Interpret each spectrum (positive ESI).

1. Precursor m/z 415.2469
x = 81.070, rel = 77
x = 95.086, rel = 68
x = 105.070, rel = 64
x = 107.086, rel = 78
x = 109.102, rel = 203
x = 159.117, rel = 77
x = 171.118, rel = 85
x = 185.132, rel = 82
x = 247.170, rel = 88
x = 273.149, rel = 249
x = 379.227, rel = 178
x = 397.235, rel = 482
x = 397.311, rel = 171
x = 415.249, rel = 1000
The ion is C25H35O5+. Confidence 0.98. Elutes at 3.7 min.
Peak assignments: 415.249 C25H35O5+ (precursor) | 379.227 C25H31O3+ loss of 2 H2O | 273.149 C17H21O3+ loss of C8H14O2 | 247.170 C16H23O2+ loss of C9H12O3 | 185.132 C14H17+ | 171.118 C13H15+ | 159.117 C12H15+ | 109.102 C8H13+ | 107.086 C8H11+ | 105.070 C8H9+ | 95.086 C7H11+ | 81.070 C6H9+

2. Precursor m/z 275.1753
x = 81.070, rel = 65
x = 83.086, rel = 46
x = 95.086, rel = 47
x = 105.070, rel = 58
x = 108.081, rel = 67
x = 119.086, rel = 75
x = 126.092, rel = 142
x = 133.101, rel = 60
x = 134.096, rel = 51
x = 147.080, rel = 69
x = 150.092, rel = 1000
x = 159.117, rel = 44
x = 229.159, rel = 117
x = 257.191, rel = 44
Best ion formula, uncertain: C16H23N2O2+. This scan alone may not settle the call. Confidence 0.72. Elutes at 3.7 min.
Peak assignments: 159.117 C12H15+ loss of C4H8N2O2 | 150.092 C9H12NO+ loss of C7H11NO | 147.080 C10H11O+ loss of C6H12N2O | 134.096 C9H12N+ loss of C7H11NO2 | 133.101 C10H13+ loss of C6H10N2O2 | 126.092 C7H12NO+ loss of C9H11NO | 119.086 C9H11+ loss of C7H12N2O2 | 108.081 C7H10N+ loss of C9H13NO2 | 105.070 C8H9+ loss of C8H14N2O2 | 95.086 C7H11+ loss of C9H12N2O2 | 83.086 C6H11+ loss of C10H12N2O2 | 81.070 C6H9+ loss of C10H14N2O2

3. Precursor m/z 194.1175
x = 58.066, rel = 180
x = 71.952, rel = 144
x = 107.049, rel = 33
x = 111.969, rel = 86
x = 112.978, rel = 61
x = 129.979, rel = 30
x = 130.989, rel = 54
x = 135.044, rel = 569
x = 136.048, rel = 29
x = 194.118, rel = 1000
Ion C11H16NO2+, likely [M]+ of C11H16NO2; structure open. Confidence 0.81. Elutes at 3.7 min.
Peak assignments: 194.118 C11H16NO2+ (precursor) | 135.044 C8H7O2+ loss of C3H9N | 107.049 C7H7O+ loss of C4H9NO | 58.066 C3H8N+ loss of C8H8O2
Possible structures for C11H16NO2 [M]+ (probability): (4-carboxyphenyl)methyl-trimethylazanium, C[N+](C)(C)Cc1ccc(C(=O)O)cc1, p=0.48 | (3-carboxyphenyl)methyl-trimethylazanium, C[N+](C)(C)Cc1cccc(C(=O)O)c1, p=0.03 | none of these, p=0.49

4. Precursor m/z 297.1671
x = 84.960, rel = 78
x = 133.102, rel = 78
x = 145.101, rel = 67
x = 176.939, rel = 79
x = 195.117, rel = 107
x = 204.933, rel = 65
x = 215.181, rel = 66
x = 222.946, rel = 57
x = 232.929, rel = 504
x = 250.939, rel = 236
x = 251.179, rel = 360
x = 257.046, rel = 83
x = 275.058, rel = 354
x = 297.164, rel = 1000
Reads as inorganic or metal-containing ion. This scan alone may not settle the call. Confidence 0.78. Elutes at 3.7 min.

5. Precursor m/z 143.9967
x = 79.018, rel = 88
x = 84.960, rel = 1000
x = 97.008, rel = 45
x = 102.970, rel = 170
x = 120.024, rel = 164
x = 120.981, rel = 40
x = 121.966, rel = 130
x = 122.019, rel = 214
Reads as inorganic or metal-containing ion. This scan alone may not settle the call. Confidence 0.78. Elutes at 3.7 min.

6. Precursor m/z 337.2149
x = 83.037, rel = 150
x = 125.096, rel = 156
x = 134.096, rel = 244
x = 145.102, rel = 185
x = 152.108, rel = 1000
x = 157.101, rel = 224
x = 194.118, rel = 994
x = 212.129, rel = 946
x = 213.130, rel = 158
Best ion formula, uncertain: C21H30NaO2+. This ion alone may not settle the call. Elutes at 3.8 min.

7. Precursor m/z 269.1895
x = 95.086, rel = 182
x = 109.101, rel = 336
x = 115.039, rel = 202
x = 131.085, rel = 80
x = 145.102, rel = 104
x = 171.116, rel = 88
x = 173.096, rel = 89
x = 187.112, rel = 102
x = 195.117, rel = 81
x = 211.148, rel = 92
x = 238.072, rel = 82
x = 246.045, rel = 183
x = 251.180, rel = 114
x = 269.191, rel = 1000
Best ion formula, uncertain: C19H25O+. Confidence 0.80. Elutes at 3.8 min.
Peak assignments: 269.191 C19H25O+ (precursor) | 251.180 C19H23+ loss of H2O | 211.148 C16H19+ loss of C3H6O | 195.117 C15H15+ loss of C4H10O | 187.112 C13H15O+ loss of C6H10 | 173.096 C12H13O+ loss of C7H12 | 171.116 C13H15+ loss of C6H10O | 145.102 C11H13+ loss of C8H12O | 131.085 C10H11+ loss of C9H14O | 109.101 C8H13+ loss of C11H12O | 95.086 C7H11+ loss of C12H14O
Possible structures for C19H24O [M+H]+ (probability): CC1CCC2C3=C(C=CC12C)C1CCC(=O)C=C1CC3, p=0.10 | CC12CCC3C(=CC=C4C=CCCC43C)C1CCC2=O, p=0.08 | CC12C=CC3=C4CCC(C=O)C=C4CCC3C1CCC2, p=0.05 | none of these, p=0.77

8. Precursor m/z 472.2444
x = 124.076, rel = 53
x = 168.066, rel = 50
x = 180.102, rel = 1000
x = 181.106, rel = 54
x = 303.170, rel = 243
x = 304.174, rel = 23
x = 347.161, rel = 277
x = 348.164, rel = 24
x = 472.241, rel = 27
Best ion formula, uncertain: C25H34N3O6+. This scan alone may not settle the call. Confidence 0.70. Elutes at 3.8 min.
Peak assignments: 472.241 C25H34N3O6+ (precursor) | 347.161 C18H23N2O5+ loss of C7H11NO | 303.170 C17H23N2O3+ loss of C8H11NO3 | 180.102 C10H14NO2+ | 168.066 C8H10NO3+ | 124.076 C7H10NO+

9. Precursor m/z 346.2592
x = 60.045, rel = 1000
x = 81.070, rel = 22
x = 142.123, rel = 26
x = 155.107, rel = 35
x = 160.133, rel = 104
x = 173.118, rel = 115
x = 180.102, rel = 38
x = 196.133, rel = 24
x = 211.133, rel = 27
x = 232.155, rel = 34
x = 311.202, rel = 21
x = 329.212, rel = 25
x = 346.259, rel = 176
Best ion formula, uncertain: C18H36NO5+. This scan alone may not settle the call. Confidence 0.83. Elutes at 3.8 min.
Peak assignments: 346.259 C18H36NO5+ (precursor) | 173.118 C9H17O3+ loss of C9H19NO2 | 160.133 C8H18NO2+ loss of C10H18O3 | 60.045 C2H6NO+

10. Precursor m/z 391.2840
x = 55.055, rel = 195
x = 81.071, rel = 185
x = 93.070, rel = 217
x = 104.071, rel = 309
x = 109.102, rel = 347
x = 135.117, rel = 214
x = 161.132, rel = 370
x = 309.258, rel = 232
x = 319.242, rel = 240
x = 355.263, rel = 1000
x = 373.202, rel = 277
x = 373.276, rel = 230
[M+H]+ of C24H38O4; a weak lead is 3a,7k-chenodeoxy-cholic-acid, CC(CCC(=O)O)C1CCC2C3C(=O)CC4CC(O)CCC4(C)C3CCC12C or something close to it. Class: Steroids and steroid derivatives. Confidence 0.58. Elutes at 3.8 min.
Peak assignments: 355.263 C24H35O2+ loss of 2 H2O | 319.242 C24H31+ loss of H8O4 | 309.258 C23H33+ loss of CH6O4 | 161.132 C12H17+ | 135.117 C10H15+ | 109.102 C8H13+ | 93.070 C7H9+ | 81.071 C6H9+ | 55.055 C4H7+
Possible structures for C24H38O4 [M+H]+ (probability): 3beta-Hydroxy-11-oxo-5beta-cholan-24-oic Acid, CC(CCC(=O)O)C1CCC2C3CCC4CC(O)CCC4(C)C3C(=O)CC12C, p=0.15 | 3a,7k-chenodeoxy-cholic-acid, CC(CCC(=O)O)C1CCC2C3C(=O)CC4CC(O)CCC4(C)C3CCC12C, p=0.13 | CC(CCC(=O)O)C1CCC2C3CCC4CCCCC4(C)C3C(=O)C(O)C12C, p=0.07 | 12-Ketolithocholic acid, CC(CCC(=O)O)C1CCC2C3CCC4CC(O)CCC4(C)C3CC(=O)C12C, p=0.06 | CC(CCC(=O)O)C1CCC2C3CC(=O)C4CC(O)CCC4(C)C3CCC12C, p=0.04 | none of these, p=0.55

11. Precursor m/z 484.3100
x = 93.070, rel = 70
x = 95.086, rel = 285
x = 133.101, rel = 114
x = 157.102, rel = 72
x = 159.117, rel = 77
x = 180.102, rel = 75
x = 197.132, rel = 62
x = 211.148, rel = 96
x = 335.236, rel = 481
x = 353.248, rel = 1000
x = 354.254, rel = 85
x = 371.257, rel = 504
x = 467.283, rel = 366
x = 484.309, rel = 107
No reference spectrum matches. Formula candidates: C26H46NO5S+ 0.53. If C26H46NO5S+: assigned ions: 467.283 C26H43O5S+, 371.257 C24H35O3+, 353.248 C24H33O2+, 335.236 C24H31O+, 211.148 C16H19+, 197.132 C15H17+, 180.102 C10H14NO2+, 159.117 C12H15+, 133.101 C10H13+, 95.086 C7H11+, 93.070 C7H9+. Neutral losses: NH3 to 467.283. Elutes at 3.9 min.

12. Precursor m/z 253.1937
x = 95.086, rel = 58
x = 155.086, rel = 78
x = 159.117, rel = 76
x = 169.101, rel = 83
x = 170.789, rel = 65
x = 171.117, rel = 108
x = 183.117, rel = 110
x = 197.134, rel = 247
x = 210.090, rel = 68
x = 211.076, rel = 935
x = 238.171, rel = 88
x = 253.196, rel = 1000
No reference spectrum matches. No confident formula. Fragments with one fitting formula: 171.117 C13H15+, 169.101 C13H13+, 159.117 C12H15+, 155.086 C12H11+, 95.086 C7H11+. Elutes at 3.9 min.

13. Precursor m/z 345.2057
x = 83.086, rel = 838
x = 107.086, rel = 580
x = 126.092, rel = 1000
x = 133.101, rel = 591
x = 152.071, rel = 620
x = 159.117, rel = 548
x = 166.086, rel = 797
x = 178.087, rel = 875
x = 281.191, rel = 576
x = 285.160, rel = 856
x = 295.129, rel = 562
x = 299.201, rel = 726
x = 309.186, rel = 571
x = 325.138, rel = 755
The ion is C21H29O4+. This scan alone may not settle the call. Confidence 0.95. Elutes at 3.9 min.
Peak assignments: 309.186 C21H25O2+ loss of 2 H2O | 299.201 C20H27O2+ loss of CH2O2 | 281.191 C20H25O+ loss of CH2O2 + H2O | 159.117 C12H15+ loss of C9H14O4 | 133.101 C10H13+ | 107.086 C8H11+ | 83.086 C6H11+

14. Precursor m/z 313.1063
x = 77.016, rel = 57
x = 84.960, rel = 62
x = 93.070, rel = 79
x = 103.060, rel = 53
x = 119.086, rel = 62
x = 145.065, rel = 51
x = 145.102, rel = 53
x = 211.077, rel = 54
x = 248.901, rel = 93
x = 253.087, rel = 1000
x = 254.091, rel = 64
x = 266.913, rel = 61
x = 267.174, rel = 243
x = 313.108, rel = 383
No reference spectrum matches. Formula candidates: C18H17O5+ 0.39. Neutral losses: C2H4O2 to 253.087. Fragments with one fitting formula: 145.102 C11H13+, 119.086 C9H11+, 93.070 C7H9+. Elutes at 3.9 min.

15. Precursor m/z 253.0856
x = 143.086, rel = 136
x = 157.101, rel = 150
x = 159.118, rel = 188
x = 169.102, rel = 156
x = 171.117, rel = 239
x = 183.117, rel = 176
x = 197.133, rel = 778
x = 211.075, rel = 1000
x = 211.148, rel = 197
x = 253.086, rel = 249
Best ion formula, uncertain: C16H13O3+. This scan alone may not settle the call. Elutes at 3.9 min.

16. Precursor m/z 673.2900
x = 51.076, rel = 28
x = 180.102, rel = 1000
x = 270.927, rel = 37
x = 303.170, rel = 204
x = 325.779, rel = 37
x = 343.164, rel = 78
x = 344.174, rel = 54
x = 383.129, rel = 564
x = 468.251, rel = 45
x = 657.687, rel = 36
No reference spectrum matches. Formula candidates: C41H41N2O7+ 0.12. Elutes at 4.0 min.

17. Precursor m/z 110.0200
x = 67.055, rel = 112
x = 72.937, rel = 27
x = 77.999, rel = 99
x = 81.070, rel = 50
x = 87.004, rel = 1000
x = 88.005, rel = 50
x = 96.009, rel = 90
Likely magnesium adduct ion: MgC2H4N3O+. This scan alone may not settle the call. Confidence 0.90. Elutes at 4.0 min.

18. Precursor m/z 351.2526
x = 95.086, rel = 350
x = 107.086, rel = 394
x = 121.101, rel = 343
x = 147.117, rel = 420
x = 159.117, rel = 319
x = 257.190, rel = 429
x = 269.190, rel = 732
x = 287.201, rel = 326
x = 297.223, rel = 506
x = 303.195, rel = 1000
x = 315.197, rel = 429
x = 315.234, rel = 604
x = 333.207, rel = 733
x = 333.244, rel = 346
Best ion formula, uncertain: C21H35O4+. Confidence 0.57. Elutes at 4.0 min.
Peak assignments: 333.244 C21H33O3+ loss of H2O | 315.234 C21H31O2+ loss of 2 H2O | 303.195 C19H27O3+ loss of C2H8O | 297.223 C21H29O+ loss of 3 H2O | 287.201 C19H27O2+ loss of C2H8O2 | 269.190 C19H25O+ loss of C2H10O3 | 257.190 C18H25O+ loss of C3H10O3 | 159.117 C12H15+ loss of C9H20O4 | 147.117 C11H15+ | 121.101 C9H13+ | 107.086 C8H11+ | 95.086 C7H11+
Possible structures for C21H34O4 [M+H]+ (probability): 3alpha,20alpha,21-Trihydroxy-5beta-pregnane-11-one, CC12CC(=O)C3C(CCC4CC(O)CCC43C)C1CCC2C(O)CO, p=0.13 | Pregnanetriolone, CC(O)C1(O)CCC2C3CCC4CC(O)CCC4(C)C3C(=O)CC21C, p=0.06 | none of these, p=0.81

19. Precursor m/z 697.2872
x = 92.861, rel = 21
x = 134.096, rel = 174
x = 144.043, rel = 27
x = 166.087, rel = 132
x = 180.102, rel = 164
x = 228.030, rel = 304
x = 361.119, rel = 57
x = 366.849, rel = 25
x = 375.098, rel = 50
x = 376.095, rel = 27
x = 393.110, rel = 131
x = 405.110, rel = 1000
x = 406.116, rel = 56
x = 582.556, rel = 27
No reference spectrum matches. No confident formula. Fragments with one fitting formula: 166.087 C9H12NO2+, 134.096 C9H12N+. Elutes at 4.0 min.

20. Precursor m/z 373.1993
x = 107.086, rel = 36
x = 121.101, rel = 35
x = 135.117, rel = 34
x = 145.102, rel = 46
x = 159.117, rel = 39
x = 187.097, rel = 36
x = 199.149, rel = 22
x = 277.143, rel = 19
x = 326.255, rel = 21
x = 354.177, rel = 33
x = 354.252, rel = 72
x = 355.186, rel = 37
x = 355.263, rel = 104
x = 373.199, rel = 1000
Ion C20H30NaO5+, likely [M+Na]+ of C20H30O5; structure open. This scan alone may not settle the call. Confidence 0.91. Elutes at 4.0 min.
Peak assignments: 373.199 C20H30NaO5+ (precursor) | 277.143 C16H21O4+ loss of C4H9NaO | 199.149 C15H19+ loss of C5H11NaO5 | 187.097 C9H15O4+ loss of C11H15NaO | 159.117 C12H15+ | 145.102 C11H13+ | 135.117 C10H15+ | 121.101 C9H13+ | 107.086 C8H11+
Possible structures for C20H30O5 [M+Na]+ (probability): kamebakaurin, C=C1C(=O)C23C(O)CC4C(C)(C)CCC(O)C4(CO)C2CCC1C3O, p=0.07 | Andrographolide, C=C1CCC2C(C)(CO)C(O)CCC2(C)C1CC=C1C(=O)OCC1O, p=0.04 | Isoscoparin H, C=C1C2CC(=O)C3C4(C)CCCC(C)(CO)C4CC(O)C3(C1O)C2O, p=0.03 | none of these, p=0.86

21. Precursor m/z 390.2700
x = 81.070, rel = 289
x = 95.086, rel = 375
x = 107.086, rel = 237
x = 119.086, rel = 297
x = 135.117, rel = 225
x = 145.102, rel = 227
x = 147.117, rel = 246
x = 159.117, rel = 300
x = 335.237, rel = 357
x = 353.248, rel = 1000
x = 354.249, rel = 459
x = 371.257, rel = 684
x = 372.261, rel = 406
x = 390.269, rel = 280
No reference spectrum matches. No confident formula. Neutral losses: H2O to 372.261. Fragments with one fitting formula: 159.117 C12H15+, 147.117 C11H15+, 145.102 C11H13+, 135.117 C10H15+, 119.086 C9H11+, 107.086 C8H11+, 95.086 C7H11+, 81.070 C6H9+. Elutes at 4.0 min.

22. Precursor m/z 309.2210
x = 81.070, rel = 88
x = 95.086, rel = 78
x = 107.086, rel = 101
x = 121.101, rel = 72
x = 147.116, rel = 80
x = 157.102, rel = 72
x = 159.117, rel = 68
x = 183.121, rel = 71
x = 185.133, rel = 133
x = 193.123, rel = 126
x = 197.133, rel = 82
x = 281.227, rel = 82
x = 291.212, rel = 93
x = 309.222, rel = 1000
Best ion formula, uncertain: C22H29O+. Confidence 0.84. Elutes at 4.1 min.
Peak assignments: 309.222 C22H29O+ (precursor) | 291.212 C22H27+ loss of H2O | 281.227 C21H29+ loss of CO | 197.133 C15H17+ loss of C7H12O | 185.133 C14H17+ loss of C8H12O | 159.117 C12H15+ loss of C10H14O | 157.102 C12H13+ loss of C10H16O | 147.116 C11H15+ loss of C11H14O | 121.101 C9H13+ loss of C13H16O | 107.086 C8H11+ | 95.086 C7H11+ | 81.070 C6H9+
Possible structures for C22H28O [M+H]+ (probability): C#CCC12CCCC=C1CC(C)C1C2=CCC2(C)C(=O)CCC12, p=0.13 | C=C1CCC2C3C=C(C)C4=CC(=C=O)CCC4(C)C3CCC12C, p=0.03 | none of these, p=0.84

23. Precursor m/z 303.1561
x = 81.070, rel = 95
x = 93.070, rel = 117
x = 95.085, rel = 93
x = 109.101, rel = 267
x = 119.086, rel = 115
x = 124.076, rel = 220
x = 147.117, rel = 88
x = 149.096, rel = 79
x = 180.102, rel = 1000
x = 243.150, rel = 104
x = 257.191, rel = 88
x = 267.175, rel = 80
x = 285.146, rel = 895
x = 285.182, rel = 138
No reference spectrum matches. No confident formula. Neutral losses: H2O to 285.146. Fragments with one fitting formula: 149.096 C10H13O+, 147.117 C11H15+, 124.076 C7H10NO+, 119.086 C9H11+, 109.101 C8H13+, 95.085 C7H11+, 93.070 C7H9+, 81.070 C6H9+. Elutes at 4.1 min.

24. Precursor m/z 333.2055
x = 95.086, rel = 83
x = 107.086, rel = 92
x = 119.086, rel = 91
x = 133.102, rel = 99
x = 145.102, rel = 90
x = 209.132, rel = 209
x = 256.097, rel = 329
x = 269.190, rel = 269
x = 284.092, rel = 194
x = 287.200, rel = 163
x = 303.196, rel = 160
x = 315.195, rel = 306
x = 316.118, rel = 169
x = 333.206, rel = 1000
Ion C20H29O4+, likely [M+H]+ of C20H28O4; structure open. Confidence 0.76. Elutes at 4.1 min.
Peak assignments: 333.206 C20H29O4+ (precursor) | 315.195 C20H27O3+ loss of H2O | 303.196 C19H27O3+ loss of CH2O | 287.200 C19H27O2+ loss of CH2O2 | 269.190 C19H25O+ loss of CH2O2 + H2O | 145.102 C11H13+ loss of C9H16O4 | 133.102 C10H13+ | 119.086 C9H11+ | 107.086 C8H11+ | 95.086 C7H11+
Possible structures for C20H28O4 [M+H]+ (probability): C=C1CC23CCC1CC2C1(C)CCCC2(CO)C(=O)OC(C21)C3O, p=0.23 | 7beta,18-Dihydroxykaurenolide, C=C1CC23CC1CCC2C1(C)CCCC2(CO)C(=O)OC(C21)C3O, p=0.18 | C=C1CC23CCC1CC2C1(C)CCC(O)C2(C)C(=O)OC(C3O)C12, p=0.07 | none of these, p=0.52

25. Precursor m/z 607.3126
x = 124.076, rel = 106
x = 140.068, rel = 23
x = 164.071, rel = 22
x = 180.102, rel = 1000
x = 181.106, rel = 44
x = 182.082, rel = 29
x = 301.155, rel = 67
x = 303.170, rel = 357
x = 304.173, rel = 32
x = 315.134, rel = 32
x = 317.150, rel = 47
Best ion formula, uncertain: C33H43N4O7+. Class: Tetrapyrroles and derivatives. Confidence 0.82. Elutes at 4.1 min.
Peak assignments: 317.150 C17H21N2O4+ | 303.170 C17H23N2O3+ | 301.155 C17H21N2O3+ | 180.102 C10H14NO2+ | 124.076 C7H10NO+

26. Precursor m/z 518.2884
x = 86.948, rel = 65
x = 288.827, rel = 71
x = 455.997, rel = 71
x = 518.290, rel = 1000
Best ion formula, uncertain: C27H45NNaO5S+. This scan alone may not settle the call. Elutes at 4.1 min.

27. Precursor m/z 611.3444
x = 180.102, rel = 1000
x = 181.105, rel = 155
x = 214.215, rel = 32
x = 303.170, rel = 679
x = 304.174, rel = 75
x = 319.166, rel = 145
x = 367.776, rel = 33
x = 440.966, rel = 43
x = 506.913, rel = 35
Ion C33H47N4O7+, likely [M+H]+ of C33H46N4O7; structure open. Class: Tetrapyrroles and derivatives. Confidence 0.83. Elutes at 4.1 min.
Peak assignments: 319.166 C17H23N2O4+ | 303.170 C17H23N2O3+ | 180.102 C10H14NO2+

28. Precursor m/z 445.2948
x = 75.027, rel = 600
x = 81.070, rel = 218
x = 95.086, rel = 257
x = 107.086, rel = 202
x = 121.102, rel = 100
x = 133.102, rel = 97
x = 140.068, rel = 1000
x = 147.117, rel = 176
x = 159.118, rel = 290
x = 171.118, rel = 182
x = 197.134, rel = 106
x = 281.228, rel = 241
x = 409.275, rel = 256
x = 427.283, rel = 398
The ion is C27H41O5+. Elutes at 4.1 min.

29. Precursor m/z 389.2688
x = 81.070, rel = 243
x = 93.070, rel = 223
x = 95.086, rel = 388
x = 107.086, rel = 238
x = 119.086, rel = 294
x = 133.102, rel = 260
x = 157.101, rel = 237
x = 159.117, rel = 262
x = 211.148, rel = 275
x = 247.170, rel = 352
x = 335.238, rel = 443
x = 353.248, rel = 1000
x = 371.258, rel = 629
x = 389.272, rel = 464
[M+H-2H2O]+ of C24H40O6; probably CC(CCC(=O)O)C1CCC2C3C(O)C(O)C4CC(O)CCC4(C)C3CC(O)C12C or a near isomer. Class: Steroids and steroid derivatives. Confidence 0.81. Elutes at 4.1 min.
Peak assignments: 389.272 C24H37O4+ (precursor) | 371.258 C24H35O3+ loss of H2O | 353.248 C24H33O2+ loss of 2 H2O | 335.238 C24H31O+ loss of 3 H2O | 247.170 C16H23O2+ loss of C8H14O2 | 211.148 C16H19+ loss of C8H18O4 | 159.117 C12H15+ | 157.101 C12H13+ | 133.102 C10H13+ | 119.086 C9H11+ | 107.086 C8H11+ | 95.086 C7H11+ | 93.070 C7H9+ | 81.070 C6H9+
Possible structures (probability): 3beta,7alpha,12alpha-Trihydroxychol-5-en-24-oic Acid, CC(CCC(=O)O)C1CCC2C3C(O)C=C4CC(O)CCC4(C)C3CC(O)C12C as [M+H-H2O]+, p=0.11 | CC(CCC(=O)O)C1CCC2C3C(O)C(O)C4CC(O)CCC4(C)C3CC(O)C12C as [M+H-2H2O]+, p=0.05 | CC(CCC(=O)O)C1CCC2C3C(=O)C(O)C4CC(O)CCC4(C)C3CCC12C as [M+H-H2O]+, p=0.04 | none of these, p=0.80

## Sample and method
Organism: Rattus norvegicus
Mass spectrometer: Q Exactive
Preparation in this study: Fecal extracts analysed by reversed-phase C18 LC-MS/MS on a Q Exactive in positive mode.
Setting: chronic disruption of rhythms
Material: feces
Treatment: prebiotic diet
Title: ONR Primary - Rat - fecal
